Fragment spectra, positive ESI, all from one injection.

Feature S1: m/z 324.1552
70.066:72 72.081:59[C4H10N+] 74.061:158[C3H8NO+] 83.060:58[C4H7N2+] 84.044:173[C4H6NO+] 84.081:398[C5H10N+] 86.060:75[C4H8NO+] 86.097:291[C5H12N+] 96.041:69 102.053:66 110.071:316[C5H8N3+] 113.073:202 115.086:65[C5H11N2O+] 116.070:83[C5H10NO2+] 119.049:131[C8H7O+] 120.080:999[C8H10N+] 121.082:89 129.067:84 129.102:565[C6H13N2O+] 130.086:114[C6H12NO2+] 131.081:317[C5H11N2O2+] 136.075:201[C8H10NO+] 141.063:95 147.114:67 156.076:110[C6H10N3O2+] 158.096:78[C11H12N+] 159.077:130[C6H11N2O3+] 159.110:58 166.085:338[C9H12NO2+] 167.090:78 175.120:129 183.115:54 195.112:55[C10H15N2O2+] 215.137:71[C10H19N2O3+] 231.119:52 240.142:53
ID: [M+H]+ of C15H21N3O5; a weak lead is Ala-Phe-Ser, CC(N)C(=O)NC(Cc1ccccc1)C(=O)NC(CO)C(=O)O or something close to it. Confidence 0.50. It comes off at 3.4 min.

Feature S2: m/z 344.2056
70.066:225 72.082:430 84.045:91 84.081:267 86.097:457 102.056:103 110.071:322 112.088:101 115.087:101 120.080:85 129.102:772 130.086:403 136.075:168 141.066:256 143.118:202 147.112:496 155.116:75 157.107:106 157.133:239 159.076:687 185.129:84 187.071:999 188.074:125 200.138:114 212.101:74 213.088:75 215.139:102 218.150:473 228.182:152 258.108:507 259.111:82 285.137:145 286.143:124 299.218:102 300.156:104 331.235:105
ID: Ion formula probably C17H30NO6+. This spectrum alone may not be enough to confirm it. Much of the strong signal is not assigned to this ion. It comes off at 3.4 min.

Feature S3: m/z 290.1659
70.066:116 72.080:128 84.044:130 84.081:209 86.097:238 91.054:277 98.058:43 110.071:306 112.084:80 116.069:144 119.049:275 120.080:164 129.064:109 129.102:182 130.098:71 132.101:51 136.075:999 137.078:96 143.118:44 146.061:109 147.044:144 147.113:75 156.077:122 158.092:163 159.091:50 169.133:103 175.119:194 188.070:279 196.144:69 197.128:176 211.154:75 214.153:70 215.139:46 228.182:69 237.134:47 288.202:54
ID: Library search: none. Formula candidates: C16H21FN3O+ 0.86. Top candidate: [M+H]+ of C16H20FN3O. Under C16H21FN3O+: assigned ions: 196.144 C10H18N3O+, 169.133 C9H17N2O+, 159.091 C10H11N2+, 143.118 C7H15N2O+, 136.075 C8H10NO+, 130.098 C5H12N3O+, 129.102 C6H13N2O+, 120.080 C8H10N+, 119.049 C8H7O+, 110.071 C5H8N3+, 84.081 C5H10N+, 84.044 C4H6NO+, 72.080 C4H10N+, 70.066 C4H8N+. It comes off at 3.4 min.

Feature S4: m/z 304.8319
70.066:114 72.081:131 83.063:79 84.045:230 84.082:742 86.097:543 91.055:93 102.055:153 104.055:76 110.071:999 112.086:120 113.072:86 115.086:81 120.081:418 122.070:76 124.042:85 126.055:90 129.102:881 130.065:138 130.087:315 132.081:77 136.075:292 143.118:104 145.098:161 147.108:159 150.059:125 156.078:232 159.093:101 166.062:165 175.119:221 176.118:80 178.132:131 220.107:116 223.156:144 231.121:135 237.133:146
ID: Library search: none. No confident formula. Fragments with one fitting formula: 102.055 C4H8NO2+, 91.055 C7H7+, 86.097 C5H12N+, 84.045 C4H6NO+, 72.081 C4H10N+, 70.066 C4H8N+. It comes off at 3.4 min.

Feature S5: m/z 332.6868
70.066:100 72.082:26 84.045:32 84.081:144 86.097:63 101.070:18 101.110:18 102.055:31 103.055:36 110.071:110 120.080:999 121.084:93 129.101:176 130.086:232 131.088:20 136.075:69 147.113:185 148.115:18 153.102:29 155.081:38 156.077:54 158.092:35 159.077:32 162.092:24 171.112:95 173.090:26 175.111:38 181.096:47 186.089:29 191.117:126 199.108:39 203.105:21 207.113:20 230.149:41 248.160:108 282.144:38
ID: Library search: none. No confident formula. Fragments with one fitting formula: 120.080 C8H10N+, 110.071 C5H8N3+, 86.097 C5H12N+, 84.081 C5H10N+, 70.066 C4H8N+. It comes off at 3.5 min.

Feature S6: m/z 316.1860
70.066:766 72.082:205 84.045:292 84.081:643[C5H10N+] 86.096:635[C5H12N+] 102.055:114[C4H8NO2+] 110.072:723[C5H8N3+] 112.087:187[C5H10N3+] 115.085:114 116.070:137[C5H10NO2+] 120.080:392[C8H10N+] 129.101:746[C6H13N2O+] 130.062:157[C4H8N3O2+] 130.085:177 130.102:100 136.075:381[C8H10NO+] 139.088:83 141.101:85 147.113:160[C6H15N2O2+] 156.075:366 157.097:519[C7H13N2O2+] 158.098:102 159.078:122 159.111:90 169.132:132[C9H17N2O+] 171.079:94 172.100:81 173.129:163 175.118:144 185.093:183 188.069:120 197.127:86 215.139:489[C10H19N2O3+] 217.096:81[C12H13N2O2+] 229.155:999[C11H21N2O3+] 230.157:148
ID: Likely formula C14H25N3O5 ([M+H]+, ion C14H26N3O5+). Confidence 0.88. It comes off at 3.5 min.

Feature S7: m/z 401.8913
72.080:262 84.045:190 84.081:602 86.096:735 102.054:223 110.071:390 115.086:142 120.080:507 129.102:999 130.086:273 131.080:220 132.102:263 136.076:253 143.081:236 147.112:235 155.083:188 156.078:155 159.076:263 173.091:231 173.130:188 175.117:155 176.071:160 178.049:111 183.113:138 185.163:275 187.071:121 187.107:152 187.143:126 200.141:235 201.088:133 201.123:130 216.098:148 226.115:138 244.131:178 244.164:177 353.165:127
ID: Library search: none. No confident formula. Fragments with one fitting formula: 173.091 C7H13N2O3+, 147.112 C6H15N2O2+, 143.081 C6H11N2O2+, 136.076 C8H10NO+, 115.086 C5H11N2O+, 102.054 C4H8NO2+, 86.096 C5H12N+, 84.081 C5H10N+, 84.045 C4H6NO+, 72.080 C4H10N+. It comes off at 3.5 min.

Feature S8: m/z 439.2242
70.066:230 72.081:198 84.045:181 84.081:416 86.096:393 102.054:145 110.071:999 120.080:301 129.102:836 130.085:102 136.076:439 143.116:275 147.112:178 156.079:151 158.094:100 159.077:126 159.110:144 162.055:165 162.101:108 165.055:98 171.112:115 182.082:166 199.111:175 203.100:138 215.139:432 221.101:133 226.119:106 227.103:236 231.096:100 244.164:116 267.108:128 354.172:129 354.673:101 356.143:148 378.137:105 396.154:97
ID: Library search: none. No confident formula. Fragments with one fitting formula: 147.112 C6H15N2O2+, 136.076 C8H10NO+, 120.080 C8H10N+, 102.054 C4H8NO2+, 86.096 C5H12N+, 84.081 C5H10N+, 84.045 C4H6NO+, 72.081 C4H10N+, 70.066 C4H8N+. It comes off at 3.5 min.

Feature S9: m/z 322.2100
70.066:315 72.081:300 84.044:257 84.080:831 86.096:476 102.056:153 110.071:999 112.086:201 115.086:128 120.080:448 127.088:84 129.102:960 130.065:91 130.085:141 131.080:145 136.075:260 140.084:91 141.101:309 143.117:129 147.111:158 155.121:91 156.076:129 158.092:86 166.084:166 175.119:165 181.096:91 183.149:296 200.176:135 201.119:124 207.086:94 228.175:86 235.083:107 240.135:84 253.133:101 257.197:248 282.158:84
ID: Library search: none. No confident formula. Fragments with one fitting formula: 156.076 C6H10N3O2+, 129.102 C6H13N2O+, 120.080 C8H10N+, 115.086 C5H11N2O+, 110.071 C5H8N3+, 86.096 C5H12N+, 84.080 C5H10N+, 84.044 C4H6NO+, 72.081 C4H10N+. It comes off at 3.5 min.

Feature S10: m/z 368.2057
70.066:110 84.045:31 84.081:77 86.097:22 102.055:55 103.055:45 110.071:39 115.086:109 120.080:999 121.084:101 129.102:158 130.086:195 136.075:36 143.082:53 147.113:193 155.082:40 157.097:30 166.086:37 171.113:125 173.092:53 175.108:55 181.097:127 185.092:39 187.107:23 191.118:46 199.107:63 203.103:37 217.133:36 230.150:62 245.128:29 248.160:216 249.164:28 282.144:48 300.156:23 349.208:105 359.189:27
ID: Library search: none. No confident formula. Fragments with one fitting formula: 147.113 C6H15N2O2+, 130.086 C6H12NO2+, 120.080 C8H10N+, 115.086 C5H11N2O+, 102.055 C4H8NO2+, 84.081 C5H10N+, 70.066 C4H8N+. It comes off at 3.6 min.

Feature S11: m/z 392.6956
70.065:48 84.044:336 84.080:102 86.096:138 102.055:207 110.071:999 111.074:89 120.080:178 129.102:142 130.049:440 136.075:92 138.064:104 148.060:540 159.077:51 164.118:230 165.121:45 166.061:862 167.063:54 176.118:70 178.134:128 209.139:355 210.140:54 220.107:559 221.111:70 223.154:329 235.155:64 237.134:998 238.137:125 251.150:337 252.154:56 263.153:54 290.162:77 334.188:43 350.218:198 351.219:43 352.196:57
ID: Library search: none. No confident formula. Fragments with one fitting formula: 164.118 C9H14N3+, 130.049 C5H8NO3+, 129.102 C6H13N2O+, 120.080 C8H10N+, 110.071 C5H8N3+, 102.055 C4H8NO2+, 86.096 C5H12N+, 84.080 C5H10N+, 84.044 C4H6NO+. It comes off at 3.6 min.

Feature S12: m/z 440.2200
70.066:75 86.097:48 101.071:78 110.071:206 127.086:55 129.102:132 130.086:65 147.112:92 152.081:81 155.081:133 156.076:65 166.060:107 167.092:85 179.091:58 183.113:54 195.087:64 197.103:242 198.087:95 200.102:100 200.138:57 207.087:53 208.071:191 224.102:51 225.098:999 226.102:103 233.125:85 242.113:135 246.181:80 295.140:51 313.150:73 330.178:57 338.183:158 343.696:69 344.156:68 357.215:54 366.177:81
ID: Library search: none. No confident formula. Fragments with one fitting formula: 156.076 C6H10N3O2+, 152.081 C7H10N3O+, 147.112 C6H15N2O2+, 130.086 C6H12NO2+, 110.071 C5H8N3+, 101.071 C4H9N2O+, 70.066 C4H8N+. It comes off at 3.6 min.

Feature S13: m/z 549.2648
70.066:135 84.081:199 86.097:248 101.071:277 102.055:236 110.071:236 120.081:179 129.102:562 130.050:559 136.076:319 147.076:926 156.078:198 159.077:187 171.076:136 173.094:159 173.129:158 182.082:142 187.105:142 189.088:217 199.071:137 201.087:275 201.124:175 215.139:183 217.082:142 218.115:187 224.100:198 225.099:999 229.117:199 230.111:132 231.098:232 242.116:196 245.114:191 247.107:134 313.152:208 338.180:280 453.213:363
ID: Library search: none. Formula candidates: C24H41N2O12+ 0.20. Fragments with one fitting formula: 171.076 C7H11N2O3+, 147.076 C5H11N2O3+, 136.076 C8H10NO+, 130.050 C5H8NO3+, 129.102 C6H13N2O+, 120.081 C8H10N+, 110.071 C5H8N3+, 102.055 C4H8NO2+, 101.071 C4H9N2O+, 86.097 C5H12N+, 84.081 C5H10N+. It comes off at 3.6 min.

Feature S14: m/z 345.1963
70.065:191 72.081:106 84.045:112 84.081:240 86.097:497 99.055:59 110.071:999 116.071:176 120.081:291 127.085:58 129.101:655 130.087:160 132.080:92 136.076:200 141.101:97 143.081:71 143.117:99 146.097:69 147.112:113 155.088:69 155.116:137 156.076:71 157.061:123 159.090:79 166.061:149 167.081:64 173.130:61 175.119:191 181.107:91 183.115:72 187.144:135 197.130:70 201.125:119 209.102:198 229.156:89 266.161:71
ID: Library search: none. No confident formula. Fragments with one fitting formula: 167.081 C8H11N2O2+, 156.076 C6H10N3O2+, 147.112 C6H15N2O2+, 146.097 C10H12N+, 143.081 C6H11N2O2+, 132.080 C9H10N+, 130.087 C6H12NO2+, 120.081 C8H10N+, 110.071 C5H8N3+, 99.055 C4H7N2O+, 84.081 C5H10N+, 84.045 C4H6NO+, 72.081 C4H10N+, 70.065 C4H8N+. It comes off at 3.6 min.

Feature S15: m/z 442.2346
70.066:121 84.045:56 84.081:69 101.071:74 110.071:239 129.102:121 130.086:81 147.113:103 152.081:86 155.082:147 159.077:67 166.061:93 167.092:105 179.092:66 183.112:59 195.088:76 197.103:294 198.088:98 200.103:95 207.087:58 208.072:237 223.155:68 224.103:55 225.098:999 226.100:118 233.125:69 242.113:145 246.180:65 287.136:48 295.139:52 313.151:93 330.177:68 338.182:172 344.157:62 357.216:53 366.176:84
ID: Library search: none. No confident formula. Fragments with one fitting formula: 152.081 C7H10N3O+, 147.113 C6H15N2O2+, 101.071 C4H9N2O+, 84.081 C5H10N+, 84.045 C4H6NO+. It comes off at 3.6 min.

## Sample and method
Species: Rattus norvegicus
MS platform: impact
This injection: method: C18 reversed-phase UHPLC, positive mode, Bruker maXis Impact; material: cecal content
Keywords: GNPS, Metabolomics
Accession: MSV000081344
